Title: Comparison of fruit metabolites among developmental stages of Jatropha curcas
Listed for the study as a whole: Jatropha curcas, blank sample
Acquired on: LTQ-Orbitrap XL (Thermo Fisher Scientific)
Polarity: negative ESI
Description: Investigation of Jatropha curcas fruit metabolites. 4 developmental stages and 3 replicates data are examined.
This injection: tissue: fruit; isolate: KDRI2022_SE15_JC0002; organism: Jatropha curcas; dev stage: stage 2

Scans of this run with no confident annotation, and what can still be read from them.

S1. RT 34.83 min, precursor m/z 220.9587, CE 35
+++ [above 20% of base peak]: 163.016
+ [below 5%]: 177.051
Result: Best ion formula, uncertain: C8H5Cl2O3-. The selected precursor is its M+2 isotope peak.

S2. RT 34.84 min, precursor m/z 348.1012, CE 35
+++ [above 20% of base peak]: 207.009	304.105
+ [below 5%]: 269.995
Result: Likely Ampicillin, CC1(C)SC2C(NC(=O)C(N)c3ccccc3)C(=O)N2C1C(=O)O or a close isomer (C16H19N3O4S, [M-H]-). A better scan would help confirm this.
Candidates for C16H19N3O4S [M-H]-, with the chance of each: 0.16 Ampicillin, CC1(C)SC2C(NC(=O)C(N)c3ccccc3)C(=O)N2C1C(=O)O | 0.03 Penicillin T, CC1(C)SC2C(NC(=O)Cc3ccc(N)cc3)C(=O)N2C1C(=O)O | 0.81 something else

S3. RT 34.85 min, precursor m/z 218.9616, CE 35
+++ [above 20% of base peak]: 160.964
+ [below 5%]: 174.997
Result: Ion formula C8H5Cl2O3-; adduct and structure open. A better scan would help confirm this. Much of the strong signal is not assigned to this ion.

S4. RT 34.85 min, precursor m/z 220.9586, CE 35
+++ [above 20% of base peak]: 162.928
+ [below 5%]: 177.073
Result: Ion formula C8H5Cl2O3-; adduct and structure open. The selected precursor is its M+2 isotope peak.

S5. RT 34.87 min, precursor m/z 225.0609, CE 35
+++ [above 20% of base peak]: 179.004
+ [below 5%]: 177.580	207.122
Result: Best ion formula, uncertain: C7H13O8-. A better scan would help confirm this. Much of the strong signal is not assigned to this ion.

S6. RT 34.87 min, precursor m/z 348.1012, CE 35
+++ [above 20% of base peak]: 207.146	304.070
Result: Best ion formula, uncertain: C16H18N3O4S-. A better scan would help confirm this. Much of the strong signal is not assigned to this ion.

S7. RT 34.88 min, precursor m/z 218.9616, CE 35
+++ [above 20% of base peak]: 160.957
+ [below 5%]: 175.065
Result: [M-H]- of C8H6Cl2O3, probably 2,4-Dichlorophenoxyacetic acid, O=C(O)COc1ccc(Cl)cc1Cl.
Fragment ions: 160.957 C6H3Cl2O- (C2H2O2 lost)
Candidates for C8H6Cl2O3 [M-H]-, with the chance of each: 0.74 2,4-Dichlorophenoxyacetic acid, O=C(O)COc1ccc(Cl)cc1Cl | 0.26 something else

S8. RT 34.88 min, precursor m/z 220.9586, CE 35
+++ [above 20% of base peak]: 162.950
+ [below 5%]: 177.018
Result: Ion formula C8H5Cl2O3-; adduct and structure open. The selected precursor is its M+2 isotope peak.

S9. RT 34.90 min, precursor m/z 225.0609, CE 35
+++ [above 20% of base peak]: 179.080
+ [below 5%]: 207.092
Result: Best ion formula, uncertain: C7H13O8-. A better scan would help confirm this. Much of the strong signal is not assigned to this ion.

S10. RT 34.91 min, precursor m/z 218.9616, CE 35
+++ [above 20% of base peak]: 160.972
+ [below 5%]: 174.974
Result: Best ion formula, uncertain: C8H5Cl2O3-. Much of the strong signal is not assigned to this ion.

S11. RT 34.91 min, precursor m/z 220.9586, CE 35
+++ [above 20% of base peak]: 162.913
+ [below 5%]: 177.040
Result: Best ion formula, uncertain: C8H5Cl2O3-. The selected precursor is its M+2 isotope peak.

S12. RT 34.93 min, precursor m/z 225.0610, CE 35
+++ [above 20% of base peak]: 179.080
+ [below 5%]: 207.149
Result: Best ion formula, uncertain: C7H13O8-. A better scan would help confirm this. Much of the strong signal is not assigned to this ion.

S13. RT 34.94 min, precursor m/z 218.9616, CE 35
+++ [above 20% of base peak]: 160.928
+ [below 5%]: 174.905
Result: Ion formula C8H5Cl2O3-; adduct and structure open. A better scan would help confirm this. Much of the strong signal is not assigned to this ion.

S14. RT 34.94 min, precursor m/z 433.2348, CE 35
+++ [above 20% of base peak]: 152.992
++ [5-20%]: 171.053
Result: Best ion formula, uncertain: C21H38O7P-. Much of the strong signal is not assigned to this ion.

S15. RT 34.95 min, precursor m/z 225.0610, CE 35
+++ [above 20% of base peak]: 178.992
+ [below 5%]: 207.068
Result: Best ion formula, uncertain: C7H13O8-. A better scan would help confirm this. Much of the strong signal is not assigned to this ion.

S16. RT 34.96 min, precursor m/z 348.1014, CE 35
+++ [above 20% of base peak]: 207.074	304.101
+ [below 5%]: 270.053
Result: Likely Ampicillin, CC1(C)SC2C(NC(=O)C(N)c3ccccc3)C(=O)N2C1C(=O)O or a close isomer (C16H19N3O4S, [M-H]-). A better scan would help confirm this.
Candidates for C16H19N3O4S [M-H]-, with the chance of each: 0.16 Ampicillin, CC1(C)SC2C(NC(=O)C(N)c3ccccc3)C(=O)N2C1C(=O)O | 0.03 Penicillin T, CC1(C)SC2C(NC(=O)Cc3ccc(N)cc3)C(=O)N2C1C(=O)O | 0.81 something else
